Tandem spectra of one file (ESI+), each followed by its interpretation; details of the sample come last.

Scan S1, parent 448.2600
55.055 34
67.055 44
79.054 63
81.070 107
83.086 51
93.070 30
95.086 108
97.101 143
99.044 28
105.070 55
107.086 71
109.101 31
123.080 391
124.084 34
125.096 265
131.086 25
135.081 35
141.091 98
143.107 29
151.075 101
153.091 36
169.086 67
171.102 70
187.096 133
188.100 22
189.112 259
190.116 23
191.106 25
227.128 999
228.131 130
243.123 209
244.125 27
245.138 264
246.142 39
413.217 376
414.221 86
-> By mass alone: 171.102 C9H15O3+, 141.091 C8H13O2+, 107.086 C8H11+, 105.070 C8H9+, 97.101 C7H13+, 95.086 C7H11+, 83.086 C6H11+, 81.070 C6H9+, 79.054 C6H7+. Formula: undetermined. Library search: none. Elutes at 2.9 min.

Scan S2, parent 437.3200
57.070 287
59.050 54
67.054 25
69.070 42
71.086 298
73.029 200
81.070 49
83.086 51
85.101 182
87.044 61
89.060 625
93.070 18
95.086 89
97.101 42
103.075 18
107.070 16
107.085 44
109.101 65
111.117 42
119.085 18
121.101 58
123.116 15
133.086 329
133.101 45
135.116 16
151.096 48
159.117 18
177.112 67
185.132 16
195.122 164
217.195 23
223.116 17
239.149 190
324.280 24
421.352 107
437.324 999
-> By mass alone: 133.101 C10H13+, 121.101 C9H13+, 111.117 C8H15+, 109.101 C8H13+, 107.085 C8H11+, 97.101 C7H13+, 95.086 C7H11+, 89.060 C4H9O2+, 87.044 C4H7O2+, 85.101 C6H13+, 83.086 C6H11+, 81.070 C6H9+, 73.029 C3H5O2+, 71.086 C5H11+, 69.070 C5H9+, 59.050 C3H7O+, 57.070 C4H9+. Commonly read as 89.060 (polyethylene glycol unit), though other structures fit. Formula: undetermined. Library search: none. Elutes at 5.4 min.

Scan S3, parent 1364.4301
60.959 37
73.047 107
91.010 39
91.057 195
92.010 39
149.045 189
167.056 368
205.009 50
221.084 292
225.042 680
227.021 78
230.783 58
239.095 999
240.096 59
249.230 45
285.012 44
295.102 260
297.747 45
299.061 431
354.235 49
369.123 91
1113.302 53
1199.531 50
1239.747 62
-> Reads as siloxane background ion. Estimated probability 0.95. Elutes at 6.5 min.

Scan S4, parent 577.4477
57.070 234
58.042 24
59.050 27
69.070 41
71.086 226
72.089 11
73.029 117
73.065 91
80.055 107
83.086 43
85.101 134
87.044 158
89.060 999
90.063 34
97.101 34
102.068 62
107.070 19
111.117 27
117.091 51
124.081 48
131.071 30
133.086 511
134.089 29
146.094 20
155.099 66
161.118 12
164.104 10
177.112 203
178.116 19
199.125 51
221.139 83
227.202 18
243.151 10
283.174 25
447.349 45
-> By mass alone: 133.086 C6H13O3+, 117.091 C6H13O2+, 89.060 C4H9O2+, 87.044 C4H7O2+, 85.101 C6H13+, 73.065 C4H9O+, 73.029 C3H5O2+, 71.086 C5H11+, 57.070 C4H9+. Commonly read as 133.086 (polyethylene glycol unit), 89.060 (polyethylene glycol unit), though other structures fit. Formula: undetermined. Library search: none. Elutes at 6.5 min.

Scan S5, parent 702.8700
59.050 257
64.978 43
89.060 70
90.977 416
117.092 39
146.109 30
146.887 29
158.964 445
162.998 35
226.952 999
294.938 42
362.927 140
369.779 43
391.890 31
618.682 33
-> By mass alone: 89.060 C4H9O2+, 59.050 C3H7O+. Formula: undetermined. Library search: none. Elutes at 7.1 min.

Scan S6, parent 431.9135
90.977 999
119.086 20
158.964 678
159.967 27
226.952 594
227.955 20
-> Reads as inorganic or metal-containing ion. Estimated probability 0.80. Elutes at 7.6 min.

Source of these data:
Organism or sample type: Homo sapiens
Acquired on: Q Exactive
Run details: method: C18 reverse phase, positive ESI, Q Exactive; extract: ethanol-water (9:1); material: colostrum
Repository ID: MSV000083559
